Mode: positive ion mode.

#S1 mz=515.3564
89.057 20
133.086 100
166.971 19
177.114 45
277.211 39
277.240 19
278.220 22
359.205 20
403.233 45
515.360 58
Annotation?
Best ion formula, uncertain: C28H51O8+. This scan alone may not settle the call. RT 10.7 min.

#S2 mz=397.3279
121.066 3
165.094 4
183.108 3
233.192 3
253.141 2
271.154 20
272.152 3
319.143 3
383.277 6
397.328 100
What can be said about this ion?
Composition C22H46NaO4+; not identified further. Another ion of the same compound would help confirm this. RT 10.8 min.

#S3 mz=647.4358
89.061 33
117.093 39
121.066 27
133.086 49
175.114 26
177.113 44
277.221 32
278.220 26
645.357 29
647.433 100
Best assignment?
Best ion formula, uncertain: C34H63O11+. This scan alone may not settle the call. Much of the strong signal is not assigned to this ion. RT 10.8 min.

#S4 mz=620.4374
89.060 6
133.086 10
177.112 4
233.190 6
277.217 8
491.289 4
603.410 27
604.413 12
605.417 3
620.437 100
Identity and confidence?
[M+NH4]+ of C32H58O10; best candidate, uncertain: Igepal CA, CC(C)(C)CC(C)(C)c1ccc(OCCOCCOCCOCCOCCOCCOCCOCCOCCO)cc1. Likely class: Benzene and substituted derivatives. (p = 0.59). RT 10.8 min.
Ranked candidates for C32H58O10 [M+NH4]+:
  Igepal CA, CC(C)(C)CC(C)(C)c1ccc(OCCOCCOCCOCCOCCOCCOCCOCCOCCO)cc1: 0.59
  CCCCCCCCc1ccc(OCCOCCOCCOCCOCCOCCOCCOCCOCCO)cc1: 0.13
  none of these: 0.28
Peak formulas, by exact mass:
  m/z 89.060 C4H9O2+
  m/z 133.086 C6H13O3+
  m/z 177.112 C8H17O4+
  m/z 233.190 C16H25O+
  m/z 277.217 C18H29O2+
  m/z 603.410 C32H59O10+ loss of NH3
  m/z 620.437 C32H62NO10+ (precursor)

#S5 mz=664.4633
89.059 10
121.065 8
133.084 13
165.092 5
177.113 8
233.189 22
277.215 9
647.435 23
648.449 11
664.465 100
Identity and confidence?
[M+NH4]+ of C34H62O11; best candidate, uncertain: Oxtoxynol-10, CC(C)(C)CC(C)(C)c1ccc(OCCOCCOCCOCCOCCOCCOCCOCCOCCOCCO)cc1. Likely class: Benzene and substituted derivatives. (p = 0.59). RT 10.8 min.
Ranked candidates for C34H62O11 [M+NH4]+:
  Oxtoxynol-10, CC(C)(C)CC(C)(C)c1ccc(OCCOCCOCCOCCOCCOCCOCCOCCOCCOCCO)cc1: 0.59
  CCCCCCCCc1ccc(OCCOCCOCCOCCOCCOCCOCCOCCOCCOCCO)cc1: 0.10
  CCCCCC(C)(C)c1ccc(OCCOCCOCCOCCOCCOCCOCCOCCOCCOCCO)cc1: 0.04
  none of these: 0.27
Peak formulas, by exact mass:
  m/z 89.059 C4H9O2+
  m/z 121.065 C8H9O+
  m/z 133.084 C6H13O3+
  m/z 165.092 C10H13O2+
  m/z 177.113 C8H17O4+
  m/z 233.189 C16H25O+
  m/z 277.215 C18H29O2+
  m/z 647.435 C34H63O11+ loss of NH3
  m/z 664.465 C34H66NO11+ (precursor)

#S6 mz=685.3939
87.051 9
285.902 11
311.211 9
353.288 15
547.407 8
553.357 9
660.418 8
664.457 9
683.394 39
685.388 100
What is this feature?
Composition C34H62KO11+; not identified further. Another ion of the same compound would help confirm this. RT 10.9 min.

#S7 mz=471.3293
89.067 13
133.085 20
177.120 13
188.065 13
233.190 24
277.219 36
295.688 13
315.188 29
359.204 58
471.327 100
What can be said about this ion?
Composition C26H47O7+; not identified further. Another ion of the same compound would help confirm this. RT 10.9 min.

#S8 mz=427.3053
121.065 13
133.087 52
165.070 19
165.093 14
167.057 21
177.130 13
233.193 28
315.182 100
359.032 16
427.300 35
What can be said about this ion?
Composition C24H43O6+; not identified further. Another ion of the same compound would help confirm this. RT 10.9 min.

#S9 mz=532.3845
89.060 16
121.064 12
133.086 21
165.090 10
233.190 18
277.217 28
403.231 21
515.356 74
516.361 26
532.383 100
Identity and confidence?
[M+NH4]+ of C28H50O8, probably CC(C)(C)CC(C)(C)c1ccc(OCCOCCOCCOCCOCCOCCOCCO)cc1. Likely class: Benzene and substituted derivatives. (p = 0.75). RT 10.9 min.
Ranked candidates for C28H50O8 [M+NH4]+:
  CC(C)(C)CC(C)(C)c1ccc(OCCOCCOCCOCCOCCOCCOCCO)cc1: 0.75
  CCCCCC(C)(C)c1ccc(OCCOCCOCCOCCOCCOCCOCCO)cc1: 0.04
  none of these: 0.21
Peak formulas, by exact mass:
  m/z 121.064 C8H9O+
  m/z 165.090 C10H13O2+
  m/z 233.190 C16H25O+ (piece *CCOc1ccc(C(C)(C)CC(C)(C)C)cc1)
  m/z 277.217 C18H29O2+ (piece *CCOCCOc1ccc(C(C)(C)CC(C)(C)C)cc1)
  m/z 403.231 C20H35O8+ (piece *c1ccc(OCCOCCOCCOCCOCCOCCOCCO)cc1)
  m/z 515.356 C28H51O8+ loss of NH3
  m/z 532.383 C28H54NO8+ (precursor)

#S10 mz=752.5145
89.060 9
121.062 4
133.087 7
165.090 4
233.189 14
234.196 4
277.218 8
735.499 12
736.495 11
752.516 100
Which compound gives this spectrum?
Best ion formula, uncertain: C38H74NO13+. (p = 0.58). RT 10.9 min.
Ranked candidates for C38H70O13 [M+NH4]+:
  CCCCCCCCc1ccc(OCCOCCOCCOCCOCCOCCOCCOCCOCCOCCOCCOCCO)cc1: 0.07
  CC(C)(C)CC(C)(C)c1ccc(OCCOCCOCCOCCOCCOCCOCCOCCOCCOCCOCCOCCO)cc1: 0.03
  none of these: 0.90
Peak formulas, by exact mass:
  m/z 89.060 C4H9O2+
  m/z 133.087 C6H13O3+
  m/z 165.090 C10H13O2+
  m/z 233.189 C16H25O+
  m/z 752.516 C38H74NO13+ (precursor)

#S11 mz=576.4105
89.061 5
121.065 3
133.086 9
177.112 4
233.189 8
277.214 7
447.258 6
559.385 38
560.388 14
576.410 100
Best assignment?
[M+NH4]+ of C30H54O9, probably Anapoe-X-114, CC(C)(C)CC(C)(C)c1ccc(OCCOCCOCCOCCOCCOCCOCCOCCO)cc1. Likely class: Benzene and substituted derivatives. (p = 0.74). RT 11.0 min.
Ranked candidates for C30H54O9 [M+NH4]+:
  Anapoe-X-114, CC(C)(C)CC(C)(C)c1ccc(OCCOCCOCCOCCOCCOCCOCCOCCO)cc1: 0.74
  CCCCCCCCc1ccc(OCCOCCOCCOCCOCCOCCOCCOCCO)cc1: 0.04
  none of these: 0.22
Peak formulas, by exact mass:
  m/z 121.065 C8H9O+
  m/z 133.086 C6H13O3+ (piece *CCOCCOCCO)
  m/z 177.112 C8H17O4+ (piece *CCOCCOCCOCCO)
  m/z 233.189 C16H25O+ (piece *CCOc1ccc(C(C)(C)CC(C)(C)C)cc1)
  m/z 277.214 C18H29O2+ (piece *CCOCCOc1ccc(C(C)(C)CC(C)(C)C)cc1)
  m/z 447.258 C22H39O9+ (piece *c1ccc(OCCOCCOCCOCCOCCOCCOCCOCCO)cc1)
  m/z 559.385 C30H55O9+ loss of NH3
  m/z 576.410 C30H58NO9+ (precursor)

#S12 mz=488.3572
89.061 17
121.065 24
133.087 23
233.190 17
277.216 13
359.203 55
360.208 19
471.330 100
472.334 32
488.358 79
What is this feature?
[M+NH4]+ of C26H46O7, probably CC(C)(C)CC(C)(C)c1ccc(OCCOCCOCCOCCOCCOCCO)cc1. Likely class: Benzene and substituted derivatives. (p = 0.74). RT 11.0 min.
Ranked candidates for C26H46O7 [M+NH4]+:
  CC(C)(C)CC(C)(C)c1ccc(OCCOCCOCCOCCOCCOCCO)cc1: 0.74
  none of these: 0.26
Peak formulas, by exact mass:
  m/z 121.065 C8H9O+
  m/z 233.190 C16H25O+ (piece *CCOc1ccc(C(C)(C)CC(C)(C)C)cc1)
  m/z 359.203 C18H31O7+ (piece *c1ccc(OCCOCCOCCOCCOCCOCCO)cc1)
  m/z 471.330 C26H47O7+ loss of NH3
  m/z 488.358 C26H50NO7+ (precursor)

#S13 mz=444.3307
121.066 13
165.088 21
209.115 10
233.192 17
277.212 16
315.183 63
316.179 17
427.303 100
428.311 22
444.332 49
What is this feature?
[M+NH4]+ of C24H42O6, probably CC(C)(C)CC(C)(C)c1ccc(OCCOCCOCCOCCOCCO)cc1. Likely class: Benzene and substituted derivatives. (p = 0.73). RT 11.0 min.
Ranked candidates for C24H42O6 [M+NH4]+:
  CC(C)(C)CC(C)(C)c1ccc(OCCOCCOCCOCCOCCO)cc1: 0.73
  CCCCCC(C)(C)c1ccc(OCCOCCOCCOCCOCCO)cc1: 0.05
  none of these: 0.22
Peak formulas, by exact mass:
  m/z 121.066 C8H9O+
  m/z 209.115 C12H17O3+
  m/z 427.303 C24H43O6+ loss of NH3

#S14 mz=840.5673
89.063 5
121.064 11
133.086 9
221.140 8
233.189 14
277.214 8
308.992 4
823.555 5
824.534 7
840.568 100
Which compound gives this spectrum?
Best ion formula, uncertain: C42H82NO15+. This scan alone may not settle the call. (p = 0.79). RT 11.0 min.
Ranked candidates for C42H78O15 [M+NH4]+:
  CCCCCCCCc1ccc(OCCOCCOCCOCCOCCOCCOCCOCCOCCOCCOCCOCCOCCOCCO)cc1: 0.10
  Triton X-100.14, CC(C)(C)CC(C)(C)c1ccc(OCCOCCOCCOCCOCCOCCOCCOCCOCCOCCOCCOCCOCCOCCO)cc1: 0.05
  none of these: 0.85
Peak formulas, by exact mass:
  m/z 121.064 C8H9O+
  m/z 133.086 C6H13O3+
  m/z 233.189 C16H25O+
  m/z 277.214 C18H29O2+
  m/z 308.992 C5H9O15+
  m/z 824.534 C41H78NO15+ loss of CH4
  m/z 840.568 C42H82NO15+ (precursor)

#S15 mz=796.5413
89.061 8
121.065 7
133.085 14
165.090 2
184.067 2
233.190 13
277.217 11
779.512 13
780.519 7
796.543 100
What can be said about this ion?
Best ion formula, uncertain: C40H78NO14+. (p = 0.58). RT 11.0 min.
Ranked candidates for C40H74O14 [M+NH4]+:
  Triton X-100.13, CC(C)(C)CC(C)(C)c1ccc(OCCOCCOCCOCCOCCOCCOCCOCCOCCOCCOCCOCCOCCO)cc1: 0.15
  CCCCCCCCc1ccc(OCCOCCOCCOCCOCCOCCOCCOCCOCCOCCOCCOCCOCCO)cc1: 0.10
  none of these: 0.75
Peak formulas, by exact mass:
  m/z 89.061 C4H9O2+
  m/z 121.065 C8H9O+
  m/z 133.085 C6H13O3+
  m/z 165.090 C10H13O2+
  m/z 233.190 C16H25O+
  m/z 277.217 C18H29O2+
  m/z 779.512 C40H75O14+ loss of NH3
  m/z 796.543 C40H78NO14+ (precursor)

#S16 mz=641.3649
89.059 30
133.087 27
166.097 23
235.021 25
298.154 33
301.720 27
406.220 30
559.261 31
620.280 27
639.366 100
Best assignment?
Composition C32H58KO10+; not identified further. Another ion of the same compound would help confirm this. RT 11.0 min.

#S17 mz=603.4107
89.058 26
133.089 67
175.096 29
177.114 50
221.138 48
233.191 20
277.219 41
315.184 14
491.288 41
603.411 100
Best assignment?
Best ion formula, uncertain: C32H59O10+. This scan alone may not settle the call. RT 11.1 min.

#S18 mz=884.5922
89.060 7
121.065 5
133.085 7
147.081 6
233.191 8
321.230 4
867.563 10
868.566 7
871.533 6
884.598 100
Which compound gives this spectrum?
Precursor loses NH3 to 867.563. Fragments with one fitting formula: 89.060 C4H9O2+. Possible markers: 89.060 (polyethylene glycol unit). RT 11.1 min.

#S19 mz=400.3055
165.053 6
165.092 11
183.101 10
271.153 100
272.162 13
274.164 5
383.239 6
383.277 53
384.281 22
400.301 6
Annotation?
[M+NH4]+ of C22H38O5; best candidate, uncertain: Triton X-45(n=4), CC(C)(C)CC(C)(C)c1ccc(OCCOCCOCCOCCO)cc1. Likely class: Benzene and substituted derivatives. (p = 0.67). RT 11.2 min.
Ranked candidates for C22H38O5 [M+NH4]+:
  Triton X-45(n=4), CC(C)(C)CC(C)(C)c1ccc(OCCOCCOCCOCCO)cc1: 0.67
  none of these: 0.33
Peak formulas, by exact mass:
  m/z 165.053 C9H9O3+
  m/z 183.101 C10H15O3+
  m/z 271.153 C14H23O5+
  m/z 274.164 C13H24NO5+
  m/z 383.277 C22H39O5+ loss of NH3
  m/z 400.301 C22H42NO5+ (precursor)

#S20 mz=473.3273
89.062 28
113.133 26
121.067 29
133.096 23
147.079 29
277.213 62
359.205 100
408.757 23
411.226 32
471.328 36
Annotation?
Best ion formula, uncertain: C26H47O7+. The selected precursor is its M+2 isotope peak. RT 11.2 min.

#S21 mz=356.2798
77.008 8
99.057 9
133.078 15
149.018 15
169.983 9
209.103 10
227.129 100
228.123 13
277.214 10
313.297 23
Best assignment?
Best ion formula, uncertain: C20H38NO4+. This scan alone may not settle the call. (p = 0.81). RT 11.2 min.
Peak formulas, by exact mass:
  m/z 227.129 C12H19O4+
  m/z 228.123 C11H18NO4+
  m/z 277.214 C18H29O2+ loss of C2H9NO2

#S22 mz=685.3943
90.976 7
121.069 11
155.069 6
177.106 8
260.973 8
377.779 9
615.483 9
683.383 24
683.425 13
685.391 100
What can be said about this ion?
Best ion formula, uncertain: C34H62KO11+. Another ion of the same compound would help confirm this. RT 11.2 min.

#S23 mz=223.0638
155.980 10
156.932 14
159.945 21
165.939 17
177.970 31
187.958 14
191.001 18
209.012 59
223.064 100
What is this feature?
Reads as iron adduct ion (FeC7H19O4+). This scan alone may not settle the call. (p = 0.77). RT 11.3 min.

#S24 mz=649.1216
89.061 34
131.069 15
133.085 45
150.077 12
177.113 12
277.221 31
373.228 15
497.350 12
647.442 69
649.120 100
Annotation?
Fragments with one fitting formula: 89.061 C4H9O2+. Possible markers: 89.061 (polyethylene glycol unit). RT 11.3 min.

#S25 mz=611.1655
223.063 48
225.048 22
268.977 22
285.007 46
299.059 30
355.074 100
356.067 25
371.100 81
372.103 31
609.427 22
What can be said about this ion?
Not annotated. RT 11.3 min.

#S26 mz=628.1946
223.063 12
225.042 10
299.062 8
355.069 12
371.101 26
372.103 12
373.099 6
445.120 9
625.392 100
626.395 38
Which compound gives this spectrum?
Reads as siloxane background ion. This scan alone may not settle the call. (p = 0.93). RT 11.3 min.

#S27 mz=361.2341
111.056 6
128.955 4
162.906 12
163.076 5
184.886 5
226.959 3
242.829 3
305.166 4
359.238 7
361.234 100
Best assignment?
Best ion formula, uncertain: C22H33O4+. This scan alone may not settle the call. RT 11.3 min.

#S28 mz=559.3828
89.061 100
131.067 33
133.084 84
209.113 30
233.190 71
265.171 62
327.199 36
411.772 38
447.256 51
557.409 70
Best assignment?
Best ion formula, uncertain: C30H55O9+. RT 11.3 min.

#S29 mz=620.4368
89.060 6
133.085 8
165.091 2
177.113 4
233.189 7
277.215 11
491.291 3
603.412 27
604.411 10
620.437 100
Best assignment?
[M+NH4]+ of C32H58O10; best candidate, uncertain: Igepal CA, CC(C)(C)CC(C)(C)c1ccc(OCCOCCOCCOCCOCCOCCOCCOCCOCCO)cc1. Likely class: Benzene and substituted derivatives. (p = 0.58). RT 11.4 min.
Ranked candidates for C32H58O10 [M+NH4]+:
  Igepal CA, CC(C)(C)CC(C)(C)c1ccc(OCCOCCOCCOCCOCCOCCOCCOCCOCCO)cc1: 0.58
  CCCCCCCCc1ccc(OCCOCCOCCOCCOCCOCCOCCOCCOCCO)cc1: 0.13
  none of these: 0.29
Peak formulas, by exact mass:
  m/z 89.060 C4H9O2+
  m/z 133.085 C6H13O3+
  m/z 165.091 C10H13O2+
  m/z 177.113 C8H17O4+
  m/z 233.189 C16H25O+
  m/z 277.215 C18H29O2+
  m/z 603.412 C32H59O10+ loss of NH3
  m/z 620.437 C32H62NO10+ (precursor)

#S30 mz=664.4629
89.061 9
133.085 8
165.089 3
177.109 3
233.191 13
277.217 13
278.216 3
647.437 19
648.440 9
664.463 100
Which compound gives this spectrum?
[M+NH4]+ of C34H62O11; best candidate, uncertain: Oxtoxynol-10, CC(C)(C)CC(C)(C)c1ccc(OCCOCCOCCOCCOCCOCCOCCOCCOCCOCCO)cc1. Likely class: Benzene and substituted derivatives. (p = 0.59). RT 11.4 min.
Ranked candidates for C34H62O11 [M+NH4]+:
  Oxtoxynol-10, CC(C)(C)CC(C)(C)c1ccc(OCCOCCOCCOCCOCCOCCOCCOCCOCCOCCO)cc1: 0.59
  CCCCCCCCc1ccc(OCCOCCOCCOCCOCCOCCOCCOCCOCCOCCO)cc1: 0.10
  CCCCCC(C)(C)c1ccc(OCCOCCOCCOCCOCCOCCOCCOCCOCCOCCO)cc1: 0.04
  none of these: 0.27
Peak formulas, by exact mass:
  m/z 89.061 C4H9O2+
  m/z 133.085 C6H13O3+
  m/z 233.191 C16H25O+
  m/z 277.217 C18H29O2+
  m/z 647.437 C34H63O11+ loss of NH3
  m/z 664.463 C34H66NO11+ (precursor)

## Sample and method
Organism: Citrus sinensis
Mass spectrometer: maXis 4G
Study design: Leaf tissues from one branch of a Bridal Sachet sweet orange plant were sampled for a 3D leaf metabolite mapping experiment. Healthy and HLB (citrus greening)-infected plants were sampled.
Extract: ethanol (100%)
Material: leaf
Data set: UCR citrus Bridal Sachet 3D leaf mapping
